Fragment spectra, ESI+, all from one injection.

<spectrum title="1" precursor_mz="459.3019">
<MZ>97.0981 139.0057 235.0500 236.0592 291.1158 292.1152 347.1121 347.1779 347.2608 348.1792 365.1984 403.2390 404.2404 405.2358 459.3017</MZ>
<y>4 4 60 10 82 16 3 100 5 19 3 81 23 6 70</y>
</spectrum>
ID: Best ion formula, uncertain: C30H39N2O2+. May be an in-source fragment. RT = 8.3 min

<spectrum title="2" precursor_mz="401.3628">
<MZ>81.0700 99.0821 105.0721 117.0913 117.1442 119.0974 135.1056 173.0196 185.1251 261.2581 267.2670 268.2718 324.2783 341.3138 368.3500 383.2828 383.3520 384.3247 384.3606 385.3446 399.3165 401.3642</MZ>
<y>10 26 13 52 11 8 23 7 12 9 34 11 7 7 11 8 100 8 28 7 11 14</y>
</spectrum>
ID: Ion C24H49O4+, likely [M+H]+ of C24H48O4; structure open. Estimated probability 0.77. RT = 8.3 min.
Assigned peaks: 401.3642: C24H49O4+ (precursor) | 383.3520: C24H47O3+ | 267.2670: C18H35O+ | 117.0913: C6H13O2+ | 81.0700: C6H9+
Possible structures for C24H48O4 [M+H]+ (probability): (2-hydroxy-3-propoxypropyl) octadecanoate, CCCCCCCCCCCCCCCCCC(=O)OCC(O)COCCC 0.13 | 1,2-dihydroxyhexyl octadecanoate, CCCCCCCCCCCCCCCCCC(=O)OC(O)C(O)CCCC 0.05 | other 0.82

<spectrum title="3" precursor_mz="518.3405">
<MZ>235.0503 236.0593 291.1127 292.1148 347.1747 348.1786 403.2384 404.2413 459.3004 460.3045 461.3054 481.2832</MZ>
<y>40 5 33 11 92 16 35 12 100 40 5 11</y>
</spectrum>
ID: Best ion formula, uncertain: C30H49NO4P+. This scan alone may not settle the call. Estimated probability 0.73. RT = 8.3 min.
Assigned peaks: 459.3004: C28H44O3P+ | 403.2384: C24H36O3P+ | 347.1747: C20H28O3P+ | 291.1127: C16H20O3P+ | 235.0503: C12H12O3P+
Possible structures for C30H45O4P [M+NH4]+ (probability): CC(=O)OP(Oc1ccc(C(C)(C)C)cc1C(C)(C)C)Oc1ccc(C(C)(C)C)cc1C(C)(C)C (in silico) 0.12 | other 0.88

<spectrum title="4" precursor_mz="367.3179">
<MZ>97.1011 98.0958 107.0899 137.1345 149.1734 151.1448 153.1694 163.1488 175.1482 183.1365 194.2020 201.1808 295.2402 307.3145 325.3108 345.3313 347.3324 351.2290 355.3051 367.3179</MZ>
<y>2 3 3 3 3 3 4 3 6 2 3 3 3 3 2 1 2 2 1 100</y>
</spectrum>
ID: Small ions: 163.1488 C12H19+, 98.0958 C6H12N+, 97.1011 C7H13+. Formula: undetermined. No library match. RT = 8.3 min

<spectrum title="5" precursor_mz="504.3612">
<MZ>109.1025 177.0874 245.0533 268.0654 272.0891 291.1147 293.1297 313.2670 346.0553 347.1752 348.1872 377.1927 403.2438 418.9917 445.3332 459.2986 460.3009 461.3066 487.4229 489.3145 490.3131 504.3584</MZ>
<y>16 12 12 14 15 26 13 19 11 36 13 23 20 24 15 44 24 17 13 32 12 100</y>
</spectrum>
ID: Best ion formula, uncertain: C32H46N3O2+. This scan alone may not settle the call. Some main peaks are unassigned, so the spectrum may be mixed. RT = 8.3 min

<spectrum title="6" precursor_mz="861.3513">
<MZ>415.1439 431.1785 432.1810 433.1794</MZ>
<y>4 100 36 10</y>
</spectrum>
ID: Ion C52H53N4O4S2+, likely [2M+H]+ of C26H26N2O2S; structure open. Another ion of the same compound would help confirm this. Estimated probability 0.72. RT = 8.3 min

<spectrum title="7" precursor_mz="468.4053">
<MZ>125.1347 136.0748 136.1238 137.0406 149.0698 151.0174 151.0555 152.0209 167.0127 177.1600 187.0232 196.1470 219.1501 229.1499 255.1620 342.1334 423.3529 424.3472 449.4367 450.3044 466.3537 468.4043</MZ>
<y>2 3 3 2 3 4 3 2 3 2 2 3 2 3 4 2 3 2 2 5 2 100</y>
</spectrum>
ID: Best ion formula, uncertain: C28H54NO4+. This scan alone may not settle the call. RT = 8.3 min

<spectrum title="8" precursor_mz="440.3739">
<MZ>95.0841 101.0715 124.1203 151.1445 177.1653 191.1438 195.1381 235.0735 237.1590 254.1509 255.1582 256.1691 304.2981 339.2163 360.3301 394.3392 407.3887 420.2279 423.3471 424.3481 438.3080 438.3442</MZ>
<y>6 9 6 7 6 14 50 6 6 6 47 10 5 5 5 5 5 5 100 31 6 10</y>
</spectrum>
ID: Best ion formula, uncertain: C26H50NO4+. This scan alone may not settle the call. Estimated probability 0.70. RT = 8.4 min.
Assigned peaks: 423.3471: C26H47O4+ | 304.2981: C21H38N+ | 255.1582: C14H23O4+ | 195.1381: C12H19O2+ | 191.1438: C13H19O+

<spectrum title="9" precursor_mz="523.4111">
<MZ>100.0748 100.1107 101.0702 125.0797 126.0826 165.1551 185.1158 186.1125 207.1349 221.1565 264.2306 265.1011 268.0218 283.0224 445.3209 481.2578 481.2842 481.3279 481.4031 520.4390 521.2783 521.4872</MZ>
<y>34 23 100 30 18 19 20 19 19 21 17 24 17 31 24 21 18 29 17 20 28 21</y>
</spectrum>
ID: Best ion formula, uncertain: C30H55N2O5+. Another ion of the same compound would help confirm this. RT = 8.4 min

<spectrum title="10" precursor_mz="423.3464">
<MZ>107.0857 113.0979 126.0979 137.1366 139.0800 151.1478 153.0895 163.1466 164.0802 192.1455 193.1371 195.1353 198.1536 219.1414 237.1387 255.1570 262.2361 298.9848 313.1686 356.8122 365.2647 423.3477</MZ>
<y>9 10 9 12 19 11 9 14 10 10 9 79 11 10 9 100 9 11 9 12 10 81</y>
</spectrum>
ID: Best ion formula, uncertain: C26H47O4+. This scan alone may not settle the call. RT = 8.4 min

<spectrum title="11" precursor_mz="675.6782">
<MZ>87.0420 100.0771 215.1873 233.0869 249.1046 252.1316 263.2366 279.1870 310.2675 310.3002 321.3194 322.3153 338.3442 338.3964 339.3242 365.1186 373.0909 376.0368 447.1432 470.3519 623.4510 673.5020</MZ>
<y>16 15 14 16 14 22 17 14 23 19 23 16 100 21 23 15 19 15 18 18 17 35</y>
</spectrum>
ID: The ion is C44H87N2O2+. This scan alone may not settle the call. RT = 8.4 min

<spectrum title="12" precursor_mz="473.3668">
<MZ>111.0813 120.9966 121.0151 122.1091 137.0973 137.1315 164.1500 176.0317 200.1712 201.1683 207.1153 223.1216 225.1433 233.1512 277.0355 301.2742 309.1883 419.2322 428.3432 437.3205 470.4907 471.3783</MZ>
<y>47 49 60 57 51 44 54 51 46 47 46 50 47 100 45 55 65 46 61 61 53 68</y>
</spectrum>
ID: Mass differences fit CH3NO to 428.3432. Small ions: 111.0813 C7H11O+. Formula: undetermined. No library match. RT = 8.4 min

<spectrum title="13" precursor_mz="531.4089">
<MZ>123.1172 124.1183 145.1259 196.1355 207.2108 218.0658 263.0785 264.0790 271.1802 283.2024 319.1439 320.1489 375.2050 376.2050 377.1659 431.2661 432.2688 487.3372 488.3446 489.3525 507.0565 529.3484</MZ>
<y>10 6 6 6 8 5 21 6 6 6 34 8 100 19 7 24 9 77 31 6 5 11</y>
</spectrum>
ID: Best ion formula, uncertain: C33H55O5+. This scan alone may not settle the call. Some main peaks are unassigned, so the spectrum may be mixed. RT = 8.4 min

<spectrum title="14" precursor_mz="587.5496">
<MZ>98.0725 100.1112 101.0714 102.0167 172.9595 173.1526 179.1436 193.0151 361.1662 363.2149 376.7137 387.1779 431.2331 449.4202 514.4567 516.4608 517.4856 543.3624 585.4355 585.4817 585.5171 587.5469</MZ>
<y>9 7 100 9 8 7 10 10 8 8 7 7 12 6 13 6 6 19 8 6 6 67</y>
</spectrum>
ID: Best ion formula, uncertain: C36H72N2NaO2+. Another ion of the same compound would help confirm this. Estimated probability 0.63. RT = 8.4 min.
Assigned peaks: 587.5469: C36H72N2NaO2+ (precursor) | 514.4567: C32H61NNaO2+ | 179.1436: C12H19O+ | 173.1526: C10H21O2+ | 101.0714: C4H9N2O+ | 100.1112: C6H14N+

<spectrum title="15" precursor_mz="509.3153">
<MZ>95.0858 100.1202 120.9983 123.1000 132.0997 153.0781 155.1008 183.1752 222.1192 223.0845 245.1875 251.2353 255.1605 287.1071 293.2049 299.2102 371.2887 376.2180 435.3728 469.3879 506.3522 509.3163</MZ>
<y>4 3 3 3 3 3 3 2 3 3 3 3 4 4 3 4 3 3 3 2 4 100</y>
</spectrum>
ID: Best ion formula, uncertain: C30H47NaO3P+. Another ion of the same compound would help confirm this. RT = 8.4 min

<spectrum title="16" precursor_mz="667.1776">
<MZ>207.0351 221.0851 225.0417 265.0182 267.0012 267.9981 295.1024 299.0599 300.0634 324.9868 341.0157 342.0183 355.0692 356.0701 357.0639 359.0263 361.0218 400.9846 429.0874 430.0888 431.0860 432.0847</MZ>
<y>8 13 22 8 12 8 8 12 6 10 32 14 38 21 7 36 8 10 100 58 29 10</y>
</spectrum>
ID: Likely siloxane background ion. Estimated probability 0.95. RT = 8.4 min

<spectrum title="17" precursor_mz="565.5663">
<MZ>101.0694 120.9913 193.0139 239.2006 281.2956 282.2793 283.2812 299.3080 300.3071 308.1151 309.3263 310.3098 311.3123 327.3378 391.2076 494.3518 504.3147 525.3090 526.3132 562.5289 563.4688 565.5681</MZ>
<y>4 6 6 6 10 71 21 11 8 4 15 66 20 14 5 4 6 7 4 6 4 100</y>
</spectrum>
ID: [M+H]+ of C36H72N2O2; a weak lead is N-[2-(hexadecanoylamino)ethyl]octadecanamide, CCCCCCCCCCCCCCCCCC(=O)NCCNC(=O)CCCCCCCCCCCCCCC or something close to it. This scan alone may not settle the call. Estimated probability 0.69. RT = 8.5 min.
Assigned peaks: 565.5681: C36H73N2O2+ (precursor) | 327.3378: C20H43N2O+ | 310.3098: C20H40NO+ | 309.3263: C20H41N2+ | 282.2793: C18H36NO+ | 281.2956: C18H37N2+ | 239.2006: C15H27O2+
Possible structures for C36H72N2O2 [M+H]+ (probability): N-[2-(hexadecanoylamino)ethyl]octadecanamide, CCCCCCCCCCCCCCCCCC(=O)NCCNC(=O)CCCCCCCCCCCCCCC 0.69 | other 0.31

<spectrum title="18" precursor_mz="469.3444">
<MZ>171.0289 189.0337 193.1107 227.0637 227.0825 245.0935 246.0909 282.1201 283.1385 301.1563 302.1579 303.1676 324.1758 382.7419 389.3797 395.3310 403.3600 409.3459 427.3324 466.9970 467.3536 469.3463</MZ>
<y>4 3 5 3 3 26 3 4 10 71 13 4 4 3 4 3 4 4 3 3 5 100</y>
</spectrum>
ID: Ranked ion formulas (unconfirmed): C29H45N2O3+ (score 0.09, explains 49%). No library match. RT = 8.5 min

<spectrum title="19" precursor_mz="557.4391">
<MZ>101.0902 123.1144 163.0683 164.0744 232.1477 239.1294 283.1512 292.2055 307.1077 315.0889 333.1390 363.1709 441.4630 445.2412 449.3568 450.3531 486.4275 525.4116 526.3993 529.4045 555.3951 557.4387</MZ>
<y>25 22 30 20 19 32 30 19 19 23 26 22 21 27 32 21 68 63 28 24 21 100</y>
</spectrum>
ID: Mass differences fit C2H4 to 529.4045, CH4O to 525.4116. Formula: undetermined. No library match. RT = 8.5 min

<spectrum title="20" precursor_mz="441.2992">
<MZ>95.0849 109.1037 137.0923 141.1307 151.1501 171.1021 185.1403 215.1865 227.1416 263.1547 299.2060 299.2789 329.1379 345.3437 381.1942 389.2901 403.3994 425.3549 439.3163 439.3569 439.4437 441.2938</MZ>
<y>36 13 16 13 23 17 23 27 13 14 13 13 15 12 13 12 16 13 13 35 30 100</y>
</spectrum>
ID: Best ion formula, uncertain: C26H42NaO4+. Another ion of the same compound would help confirm this. Some main peaks are unassigned, so the spectrum may be mixed. RT = 8.5 min

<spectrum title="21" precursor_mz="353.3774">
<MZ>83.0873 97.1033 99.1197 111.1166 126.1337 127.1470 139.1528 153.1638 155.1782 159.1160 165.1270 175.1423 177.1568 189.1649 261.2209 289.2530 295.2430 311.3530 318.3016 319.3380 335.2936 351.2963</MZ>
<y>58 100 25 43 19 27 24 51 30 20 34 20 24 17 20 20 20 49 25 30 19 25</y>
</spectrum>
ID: Best ion formula, uncertain: C24H49O+. This scan alone may not settle the call. RT = 8.5 min

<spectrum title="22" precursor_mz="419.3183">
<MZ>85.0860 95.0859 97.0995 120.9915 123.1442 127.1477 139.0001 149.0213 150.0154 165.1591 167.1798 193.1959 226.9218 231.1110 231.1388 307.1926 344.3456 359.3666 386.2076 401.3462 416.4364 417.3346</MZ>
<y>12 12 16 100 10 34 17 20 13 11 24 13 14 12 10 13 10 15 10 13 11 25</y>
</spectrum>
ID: Best ion formula, uncertain: C26H43O4+. This scan alone may not settle the call. RT = 8.5 min

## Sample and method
Species: Homo sapiens
Acquired on: maXis
Study design: Saliva from children with severe dental caries and caries-free children was profiled by untargeted LC-MS/MS to check whether small-molecule profiles differ with oral health status. The results were compared with biosynthetic gene clusters predicted from oral metagenomes.
Sample: clinical group: healthy, caries free; method: C18 reverse phase, ESI positive, maXis; extract: methanol-water (4:1); material: saliva; dentition stage: Mixed
Data set: Children Saliva
Tags: Saliva Childhood Caries Health
